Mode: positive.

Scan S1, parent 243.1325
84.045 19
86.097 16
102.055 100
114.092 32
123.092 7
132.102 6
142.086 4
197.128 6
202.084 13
Tentative composition C11H19N2O4+. tR 193 s.
Peaks:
197.128: C10H17N2O2+
142.086: C7H12NO2+
132.102: C6H14NO2+
123.092: C7H11N2+
114.092: C6H12NO+
102.055: C4H8NO2+
86.097: C5H12N+
84.045: C4H6NO+

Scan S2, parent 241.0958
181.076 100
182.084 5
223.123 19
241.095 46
Likely formula C12H14N2O2 ([M+Na]+, ion C12H14N2NaO2+). This ion alone may not settle the call. tR 199 s.
Peaks:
241.095: C12H14N2NaO2+ (precursor)
181.076: C12H9N2+

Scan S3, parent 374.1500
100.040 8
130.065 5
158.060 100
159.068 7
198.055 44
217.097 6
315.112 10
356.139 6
Tentative composition C22H20N3O3+. tR 198 s.
Peaks:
356.139: C22H18N3O2+
315.112: C20H15N2O2+
217.097: C12H13N2O2+
198.055: C12H8NO2+
158.060: C10H8NO+
130.065: C9H8N+
100.040: C4H6NO2+

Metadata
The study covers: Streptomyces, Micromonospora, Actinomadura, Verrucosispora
MS platform: Q Exactive
Study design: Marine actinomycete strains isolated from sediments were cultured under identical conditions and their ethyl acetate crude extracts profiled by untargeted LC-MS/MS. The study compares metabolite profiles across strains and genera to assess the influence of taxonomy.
Strain: PTE-012
Time: 7 days
Method: Q Exactive, C18, positive mode
Material: bacterial culture crude extract
Medium: medium A1
Extract: ethyl acetate
Title: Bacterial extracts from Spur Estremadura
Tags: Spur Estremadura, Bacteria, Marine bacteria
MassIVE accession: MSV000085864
